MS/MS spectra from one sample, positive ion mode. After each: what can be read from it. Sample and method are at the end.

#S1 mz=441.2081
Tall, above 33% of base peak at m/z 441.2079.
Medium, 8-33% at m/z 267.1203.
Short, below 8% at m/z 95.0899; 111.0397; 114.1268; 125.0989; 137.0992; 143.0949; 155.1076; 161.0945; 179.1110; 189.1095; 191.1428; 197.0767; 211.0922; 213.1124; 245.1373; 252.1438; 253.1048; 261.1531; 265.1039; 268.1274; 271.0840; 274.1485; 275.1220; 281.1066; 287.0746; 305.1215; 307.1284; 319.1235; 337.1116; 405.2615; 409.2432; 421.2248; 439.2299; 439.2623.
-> Best ion formula, uncertain: C20H34NaO9+. RT 244 s.

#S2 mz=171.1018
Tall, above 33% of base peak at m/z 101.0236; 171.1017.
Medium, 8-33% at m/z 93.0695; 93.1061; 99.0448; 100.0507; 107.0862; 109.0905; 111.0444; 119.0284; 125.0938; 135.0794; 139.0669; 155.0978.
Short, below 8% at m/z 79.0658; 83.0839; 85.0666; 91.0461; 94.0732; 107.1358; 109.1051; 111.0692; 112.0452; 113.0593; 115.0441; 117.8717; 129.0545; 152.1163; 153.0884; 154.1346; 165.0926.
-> Losses from the precursor: C3H6 to 129.0545, CH2O2 + H2O to 107.0862. Ion C9H15O3+, likely [M+H]+ of C9H14O3; structure open. RT 244 s.

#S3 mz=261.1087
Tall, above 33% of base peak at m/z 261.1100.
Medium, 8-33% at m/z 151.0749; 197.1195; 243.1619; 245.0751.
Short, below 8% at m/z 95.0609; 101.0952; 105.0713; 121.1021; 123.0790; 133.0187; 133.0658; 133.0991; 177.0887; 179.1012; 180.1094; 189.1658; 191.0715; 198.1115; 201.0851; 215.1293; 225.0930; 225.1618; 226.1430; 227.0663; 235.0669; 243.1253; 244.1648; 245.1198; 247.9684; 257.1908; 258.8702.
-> Best ion formula, uncertain: C13H18NaO4+. Another ion of the same compound would help confirm this. RT 245 s.

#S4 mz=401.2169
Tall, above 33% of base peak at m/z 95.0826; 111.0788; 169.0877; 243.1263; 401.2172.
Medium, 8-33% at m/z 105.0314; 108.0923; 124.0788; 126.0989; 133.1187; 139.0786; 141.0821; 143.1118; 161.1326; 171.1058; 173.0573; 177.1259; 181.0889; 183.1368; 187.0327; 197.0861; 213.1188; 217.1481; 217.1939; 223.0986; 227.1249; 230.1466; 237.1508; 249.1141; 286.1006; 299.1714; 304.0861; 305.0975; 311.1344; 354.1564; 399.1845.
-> Best ion formula, uncertain: C20H33O8+. Another ion of the same compound would help confirm this. Much of the strong signal is not assigned to this ion. RT 245 s.

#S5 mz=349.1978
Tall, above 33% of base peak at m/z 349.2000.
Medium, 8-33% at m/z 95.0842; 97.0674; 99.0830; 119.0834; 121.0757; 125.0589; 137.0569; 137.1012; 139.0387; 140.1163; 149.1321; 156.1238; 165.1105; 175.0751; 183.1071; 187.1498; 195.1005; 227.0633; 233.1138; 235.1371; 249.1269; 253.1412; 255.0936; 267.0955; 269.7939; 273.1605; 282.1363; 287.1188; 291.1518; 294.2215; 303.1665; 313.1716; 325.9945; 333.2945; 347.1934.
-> Best ion formula, uncertain: C20H29O5+. A better scan would help confirm this. Much of the strong signal is not assigned to this ion. RT 245 s.

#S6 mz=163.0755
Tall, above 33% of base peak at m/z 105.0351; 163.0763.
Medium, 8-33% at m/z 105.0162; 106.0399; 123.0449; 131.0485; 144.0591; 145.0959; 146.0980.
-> Losses from the precursor: CH4O to 131.0485. Ion C10H11O2+, likely [M+H]+ of C10H10O2; structure open. A better scan would help confirm this. (p = 0.85). RT 246 s.
Chance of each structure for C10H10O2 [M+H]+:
Benzoylacetone, CC(=O)CC(=O)c1ccccc1: 24%
Allyl benzoate, C=CCOC(=O)c1ccccc1: 4%
1-(7-methoxycyclohepta-1,3,4,6-tetraen-1-yl)ethanone, COC1=CC=C=CC=C1C(C)=O: 3%
other: 69%

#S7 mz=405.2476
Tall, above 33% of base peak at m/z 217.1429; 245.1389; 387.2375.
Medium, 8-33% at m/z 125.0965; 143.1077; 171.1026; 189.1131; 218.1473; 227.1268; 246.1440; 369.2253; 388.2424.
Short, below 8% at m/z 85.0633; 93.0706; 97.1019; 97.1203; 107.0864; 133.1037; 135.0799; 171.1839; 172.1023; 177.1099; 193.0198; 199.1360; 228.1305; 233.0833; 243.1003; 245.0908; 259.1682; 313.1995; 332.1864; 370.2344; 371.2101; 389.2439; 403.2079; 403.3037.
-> Losses from the precursor: H2O to 387.2375, 2 H2O to 369.2253. Assigned ions: 387.2375 C20H35O7+, 245.1389 C12H21O5+, 217.1429 C11H21O4+. Best ion formula, uncertain: C20H37O8+. RT 247 s.

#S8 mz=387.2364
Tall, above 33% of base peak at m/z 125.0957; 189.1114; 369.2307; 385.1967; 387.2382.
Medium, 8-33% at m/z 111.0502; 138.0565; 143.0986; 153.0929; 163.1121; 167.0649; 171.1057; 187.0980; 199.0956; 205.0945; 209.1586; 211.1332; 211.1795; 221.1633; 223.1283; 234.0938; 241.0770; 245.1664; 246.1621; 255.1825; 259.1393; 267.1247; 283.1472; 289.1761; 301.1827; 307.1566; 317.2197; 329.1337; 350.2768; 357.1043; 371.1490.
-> Composition C20H35O7+; not identified further. Another ion of the same compound would help confirm this. Much of the strong signal is not assigned to this ion. RT 248 s.

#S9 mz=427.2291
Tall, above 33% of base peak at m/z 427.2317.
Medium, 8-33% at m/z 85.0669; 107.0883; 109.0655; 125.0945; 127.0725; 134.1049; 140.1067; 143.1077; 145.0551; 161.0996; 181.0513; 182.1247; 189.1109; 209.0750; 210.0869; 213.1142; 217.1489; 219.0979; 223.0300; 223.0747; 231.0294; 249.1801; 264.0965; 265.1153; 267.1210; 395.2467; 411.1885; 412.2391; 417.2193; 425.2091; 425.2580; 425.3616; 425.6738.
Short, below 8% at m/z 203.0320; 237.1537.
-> Composition C20H36NaO8+; not identified further. Another ion of the same compound would help confirm this. RT 249 s.

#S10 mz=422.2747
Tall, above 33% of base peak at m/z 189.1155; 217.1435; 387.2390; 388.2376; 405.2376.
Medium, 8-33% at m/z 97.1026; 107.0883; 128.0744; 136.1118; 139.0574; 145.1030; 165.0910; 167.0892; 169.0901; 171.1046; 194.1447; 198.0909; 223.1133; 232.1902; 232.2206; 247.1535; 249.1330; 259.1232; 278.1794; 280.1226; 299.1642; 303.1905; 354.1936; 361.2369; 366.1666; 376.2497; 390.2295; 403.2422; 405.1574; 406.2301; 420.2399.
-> Losses from the precursor: H2O + NH3 to 387.2390. Composition C20H40NO8+; not identified further. A better scan would help confirm this. (p = 0.97). RT 249 s.

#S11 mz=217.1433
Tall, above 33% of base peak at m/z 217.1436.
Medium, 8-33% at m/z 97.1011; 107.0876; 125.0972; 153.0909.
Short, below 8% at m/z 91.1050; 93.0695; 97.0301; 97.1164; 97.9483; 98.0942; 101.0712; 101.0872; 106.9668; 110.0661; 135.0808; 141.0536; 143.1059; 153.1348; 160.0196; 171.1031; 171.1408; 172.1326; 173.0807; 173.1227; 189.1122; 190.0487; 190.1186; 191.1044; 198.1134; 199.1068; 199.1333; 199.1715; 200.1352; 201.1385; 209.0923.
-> Losses from the precursor: H2O to 199.1333, C2H4 to 189.1122, C2H6O to 171.1031. Ion C11H21O4+, likely [M+H]+ of C11H20O4; structure open. RT 256 s.

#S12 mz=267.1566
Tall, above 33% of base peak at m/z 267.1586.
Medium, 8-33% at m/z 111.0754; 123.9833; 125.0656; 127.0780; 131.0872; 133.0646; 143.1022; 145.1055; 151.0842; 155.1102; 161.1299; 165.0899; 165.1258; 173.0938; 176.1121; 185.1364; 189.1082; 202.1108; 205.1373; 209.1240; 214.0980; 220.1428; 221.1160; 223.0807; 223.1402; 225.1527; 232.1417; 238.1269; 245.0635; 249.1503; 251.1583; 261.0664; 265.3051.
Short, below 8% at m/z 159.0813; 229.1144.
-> Losses from the precursor: C2H6O to 221.1160, C6H6 to 189.1082. Best ion formula, uncertain: C15H23O4+. A better scan would help confirm this. Much of the strong signal is not assigned to this ion. RT 256 s.

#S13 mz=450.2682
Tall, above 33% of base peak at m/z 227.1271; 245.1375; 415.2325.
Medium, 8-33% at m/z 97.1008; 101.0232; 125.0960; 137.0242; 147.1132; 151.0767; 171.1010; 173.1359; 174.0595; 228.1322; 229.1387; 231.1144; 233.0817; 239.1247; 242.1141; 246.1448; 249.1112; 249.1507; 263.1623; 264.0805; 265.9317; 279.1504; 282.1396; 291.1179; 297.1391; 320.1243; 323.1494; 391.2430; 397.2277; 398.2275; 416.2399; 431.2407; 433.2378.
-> Losses from the precursor: H2O + NH3 to 415.2325. Best ion formula, uncertain: C21H40NO9+. RT 258 s.

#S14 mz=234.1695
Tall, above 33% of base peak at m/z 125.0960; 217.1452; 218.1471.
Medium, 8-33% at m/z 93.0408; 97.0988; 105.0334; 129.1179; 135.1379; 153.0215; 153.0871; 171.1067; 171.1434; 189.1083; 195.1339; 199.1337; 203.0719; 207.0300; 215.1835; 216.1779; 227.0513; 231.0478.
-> Losses from the precursor: NH3 to 217.1452, H2O + NH3 to 199.1337. Assigned ions: 217.1452 C11H21O4+, 125.0960 C8H13O+. Best ion formula, uncertain: C11H24NO4+. RT 258 s.

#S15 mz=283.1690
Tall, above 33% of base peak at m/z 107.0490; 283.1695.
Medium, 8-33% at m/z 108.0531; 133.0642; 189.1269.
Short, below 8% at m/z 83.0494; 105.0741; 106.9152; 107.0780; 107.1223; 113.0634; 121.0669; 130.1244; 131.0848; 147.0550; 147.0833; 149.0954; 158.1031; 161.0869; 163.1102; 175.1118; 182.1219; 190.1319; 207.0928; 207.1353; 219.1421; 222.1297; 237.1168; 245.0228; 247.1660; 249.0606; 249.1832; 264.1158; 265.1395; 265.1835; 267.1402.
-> Ion C19H23O2+, likely [M+H]+ of C19H22O2; structure open. A better scan would help confirm this. (p = 0.74). RT 260 s.

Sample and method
Acquired on: maXis
Run type: blank
Method: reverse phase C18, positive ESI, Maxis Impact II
Study: Lululemon clothes study
